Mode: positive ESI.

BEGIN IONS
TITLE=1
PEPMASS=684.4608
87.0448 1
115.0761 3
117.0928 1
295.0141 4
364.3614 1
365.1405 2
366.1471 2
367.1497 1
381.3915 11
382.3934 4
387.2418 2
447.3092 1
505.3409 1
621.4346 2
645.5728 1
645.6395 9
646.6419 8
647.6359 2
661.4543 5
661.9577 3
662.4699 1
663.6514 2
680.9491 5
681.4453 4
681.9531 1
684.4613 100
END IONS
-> Fragments with one fitting formula: 117.0928 C6H13O2+, 87.0448 C4H7O2+. No confident formula. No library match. Observed at 551 s.

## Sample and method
Source: Homo sapiens
Instrument: maXis
Preparation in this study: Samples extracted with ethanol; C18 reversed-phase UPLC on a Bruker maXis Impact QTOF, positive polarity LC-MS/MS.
Sample: material: skin swab; method: C18 RP-UPLC maXis Impact positive mode; clinical group: healthy late preterm infant
